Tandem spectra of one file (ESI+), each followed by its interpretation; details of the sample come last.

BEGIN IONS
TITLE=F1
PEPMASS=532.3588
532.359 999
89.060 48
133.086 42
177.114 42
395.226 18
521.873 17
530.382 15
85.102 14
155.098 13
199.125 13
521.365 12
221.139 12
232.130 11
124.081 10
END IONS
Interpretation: Fragments with one fitting formula: 133.086 C6H13O3+, 89.060 C4H9O2+, 85.102 C6H13+. tR 8.1 min.

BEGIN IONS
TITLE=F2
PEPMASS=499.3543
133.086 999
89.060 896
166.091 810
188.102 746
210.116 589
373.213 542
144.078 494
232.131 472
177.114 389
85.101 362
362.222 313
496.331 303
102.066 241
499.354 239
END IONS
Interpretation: Fragments with one fitting formula: 133.086 C6H13O3+, 102.066 C3H8N3O+, 89.060 C4H9O2+, 85.101 C6H13+. tR 8.1 min.

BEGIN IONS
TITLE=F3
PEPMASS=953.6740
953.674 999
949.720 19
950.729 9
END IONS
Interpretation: Best ion formula, uncertain: C48H98NaO16+. This ion alone may not settle the call. tR 8.1 min.

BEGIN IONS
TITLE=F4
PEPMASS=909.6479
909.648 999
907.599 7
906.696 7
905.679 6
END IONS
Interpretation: Best ion formula, uncertain: C46H94NaO15+. This ion alone may not settle the call. tR 8.1 min.

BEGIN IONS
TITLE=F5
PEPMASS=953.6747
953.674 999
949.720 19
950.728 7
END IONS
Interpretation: Best ion formula, uncertain: C48H98NaO16+. This ion alone may not settle the call. tR 8.1 min.

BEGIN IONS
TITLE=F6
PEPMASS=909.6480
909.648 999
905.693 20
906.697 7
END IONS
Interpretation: Best ion formula, uncertain: C46H94NaO15+. This ion alone may not settle the call. tR 8.1 min.

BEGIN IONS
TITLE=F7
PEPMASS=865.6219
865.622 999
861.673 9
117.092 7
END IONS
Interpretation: Best ion formula, uncertain: C44H90NaO14+. This ion alone may not settle the call. tR 8.1 min.

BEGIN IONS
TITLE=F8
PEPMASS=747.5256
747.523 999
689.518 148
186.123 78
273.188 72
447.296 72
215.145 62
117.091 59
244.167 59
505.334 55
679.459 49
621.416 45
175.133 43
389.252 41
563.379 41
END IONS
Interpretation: Fragments with one fitting formula: 117.091 C6H13O2+. tR 8.1 min.

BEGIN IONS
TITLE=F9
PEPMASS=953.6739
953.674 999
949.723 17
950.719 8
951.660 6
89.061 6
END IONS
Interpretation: Ion formula C48H98NaO16+; adduct and structure open. This ion alone may not settle the call. tR 8.1 min.

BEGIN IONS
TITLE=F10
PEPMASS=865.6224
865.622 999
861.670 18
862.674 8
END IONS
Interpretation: Best ion formula, uncertain: C44H90NaO14+. This ion alone may not settle the call. tR 8.1 min.

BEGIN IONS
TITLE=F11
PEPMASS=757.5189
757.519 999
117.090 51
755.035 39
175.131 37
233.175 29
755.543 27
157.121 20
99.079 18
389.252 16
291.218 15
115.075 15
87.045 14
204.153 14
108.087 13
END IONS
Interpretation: Fragments with one fitting formula: 115.075 C6H11O2+. tR 8.1 min.

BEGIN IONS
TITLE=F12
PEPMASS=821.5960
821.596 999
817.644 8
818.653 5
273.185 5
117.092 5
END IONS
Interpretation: Best ion formula, uncertain: C42H86NaO13+. This ion alone may not settle the call. tR 8.2 min.

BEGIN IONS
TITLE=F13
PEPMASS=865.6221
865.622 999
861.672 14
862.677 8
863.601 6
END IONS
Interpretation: Best ion formula, uncertain: C44H90NaO14+. This ion alone may not settle the call. tR 8.2 min.

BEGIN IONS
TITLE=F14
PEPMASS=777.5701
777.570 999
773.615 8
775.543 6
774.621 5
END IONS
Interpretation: Best ion formula, uncertain: C40H82NaO12+. This ion alone may not settle the call. tR 8.2 min.

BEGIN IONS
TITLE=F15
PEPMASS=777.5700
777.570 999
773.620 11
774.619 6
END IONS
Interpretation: Best ion formula, uncertain: C40H82NaO12+. This ion alone may not settle the call. tR 8.2 min.

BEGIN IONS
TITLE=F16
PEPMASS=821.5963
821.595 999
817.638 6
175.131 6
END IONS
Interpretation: Best ion formula, uncertain: C42H86NaO13+. This ion alone may not settle the call. tR 8.2 min.

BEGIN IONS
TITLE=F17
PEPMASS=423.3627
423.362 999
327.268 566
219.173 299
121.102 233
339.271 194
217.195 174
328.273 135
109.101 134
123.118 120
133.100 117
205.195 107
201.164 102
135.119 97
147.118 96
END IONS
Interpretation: Ion C30H47O+, likely [M+H]+ of C30H46O; structure open. (p = 0.85). tR 8.2 min.
Peak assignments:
423.362: C30H47O+ precursor
327.268: C23H35O+
219.173: C15H23O+
217.195: C16H25+
205.195: C15H25+
201.164: C15H21+
109.101: C8H13+

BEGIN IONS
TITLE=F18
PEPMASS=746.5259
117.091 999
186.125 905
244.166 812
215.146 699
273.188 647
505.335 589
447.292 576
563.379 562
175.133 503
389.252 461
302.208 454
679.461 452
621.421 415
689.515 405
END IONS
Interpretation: No annotation. tR 8.2 min.

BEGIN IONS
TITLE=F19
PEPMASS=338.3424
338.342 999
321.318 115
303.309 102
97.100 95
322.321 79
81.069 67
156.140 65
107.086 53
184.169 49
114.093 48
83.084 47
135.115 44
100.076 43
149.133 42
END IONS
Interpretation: Ion formula C22H44NO+; adduct and structure open. tR 8.2 min.

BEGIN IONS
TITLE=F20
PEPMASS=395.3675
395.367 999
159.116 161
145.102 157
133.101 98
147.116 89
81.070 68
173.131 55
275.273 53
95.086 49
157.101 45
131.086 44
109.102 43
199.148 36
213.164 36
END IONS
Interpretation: Best ion formula, uncertain: C29H47+. Likely class: Steroids and steroid derivatives. (p = 0.88). tR 8.2 min.
Peak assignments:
395.367: C29H47+ precursor
275.273: C20H35+
213.164: C16H21+
199.148: C15H19+
173.131: C13H17+
159.116: C12H15+
157.101: C12H13+
147.116: C11H15+
145.102: C11H13+
133.101: C10H13+
131.086: C10H11+
109.102: C8H13+
95.086: C7H11+
81.070: C6H9+
Ranked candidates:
Ikshusterol, CCC(CCC(C)C1CCC2C3C(O)C=C4CC(O)CCC4(C)C3CCC12C)C(C)C as [M+H-2H2O]+: 0.19
Stigmast-4-ene-3,6-diol, CCC(CCC(C)C1CCC2C3CC(O)C4=CC(O)CCC4(C)C3CCC12C)C(C)C as [M+H-2H2O]+: 0.04
CCC(CCC(C)C1CCC2C3C=CC4=CC=CCC4(C)C3CCC12C)C(C)C as [M+H]+: 0.04
not listed: 0.73

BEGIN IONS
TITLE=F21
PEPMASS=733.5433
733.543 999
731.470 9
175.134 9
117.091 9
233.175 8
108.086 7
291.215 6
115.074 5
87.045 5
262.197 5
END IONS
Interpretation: Ion formula C38H78NaO11+; adduct and structure open. This ion alone may not settle the call. tR 8.2 min.

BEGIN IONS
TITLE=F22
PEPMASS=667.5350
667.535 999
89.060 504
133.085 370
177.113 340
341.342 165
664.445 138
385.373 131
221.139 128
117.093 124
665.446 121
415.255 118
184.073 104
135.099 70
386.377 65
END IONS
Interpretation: Ion C36H75O10+, likely [M+H]+ of C36H74O10; structure open. (p = 0.78). tR 8.3 min.
Peak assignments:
667.535: C36H75O10+ precursor
341.342: C22H45O2+
184.073: C9H12O4+•
Ranked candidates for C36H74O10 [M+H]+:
CCCCCCCCCCCCCCCCCCOCCOCCOCCOCCOCCOCCOCCOCCOCCO: 0.40
not listed: 0.60

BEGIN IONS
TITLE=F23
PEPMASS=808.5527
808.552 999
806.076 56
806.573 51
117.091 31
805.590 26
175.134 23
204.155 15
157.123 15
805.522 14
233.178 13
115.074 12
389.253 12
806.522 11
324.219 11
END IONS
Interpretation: Fragments with one fitting formula: 157.123 C9H17O2+, 117.091 C6H13O2+. tR 8.3 min.

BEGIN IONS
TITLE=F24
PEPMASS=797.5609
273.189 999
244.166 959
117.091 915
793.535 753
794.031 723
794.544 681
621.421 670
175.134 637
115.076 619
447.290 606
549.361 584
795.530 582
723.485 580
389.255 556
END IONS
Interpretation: Fragments with one fitting formula: 117.091 C6H13O2+, 115.076 C6H11O2+. tR 8.3 min.

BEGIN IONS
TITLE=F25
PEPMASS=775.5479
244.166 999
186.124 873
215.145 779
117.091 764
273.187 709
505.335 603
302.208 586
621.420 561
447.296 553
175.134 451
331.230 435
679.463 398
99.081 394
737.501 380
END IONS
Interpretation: Fragments with one fitting formula: 117.091 C6H13O2+, 99.081 C6H11O+. tR 8.3 min.

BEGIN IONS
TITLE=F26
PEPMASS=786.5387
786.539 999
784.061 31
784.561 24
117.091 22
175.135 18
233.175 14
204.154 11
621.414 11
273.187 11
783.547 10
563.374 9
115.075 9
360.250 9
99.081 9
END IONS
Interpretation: Best ion formula, uncertain: C46H77NO7P+. This scan alone may not settle the call. tR 8.3 min.

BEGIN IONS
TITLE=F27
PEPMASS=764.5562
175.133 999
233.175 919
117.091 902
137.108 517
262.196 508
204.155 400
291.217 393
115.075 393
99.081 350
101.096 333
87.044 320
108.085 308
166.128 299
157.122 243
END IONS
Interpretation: Tentatively the lipid PC O-36:6 (C44H78NO7P, [M+H]+). This scan alone may not settle the call. (p = 0.62). tR 8.4 min.
Peak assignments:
233.175: C12H25O4+
175.133: C9H19O3+
157.122: C9H17O2+
117.091: C6H13O2+
115.075: C6H11O2+
101.096: C6H13O+
99.081: C6H11O+
87.044: C4H7O2+

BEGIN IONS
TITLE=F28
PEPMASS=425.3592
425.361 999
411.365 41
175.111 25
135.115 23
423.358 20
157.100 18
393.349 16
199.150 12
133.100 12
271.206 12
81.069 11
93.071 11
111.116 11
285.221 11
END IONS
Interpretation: Best ion formula, uncertain: C24H50NaO4+. This ion alone may not settle the call. tR 8.4 min.

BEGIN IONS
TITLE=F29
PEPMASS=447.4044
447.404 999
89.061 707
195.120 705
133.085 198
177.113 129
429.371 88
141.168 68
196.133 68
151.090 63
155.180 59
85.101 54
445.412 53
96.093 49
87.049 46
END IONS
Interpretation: Best ion formula, uncertain: C26H55O5+. This scan alone may not settle the call. tR 8.4 min.
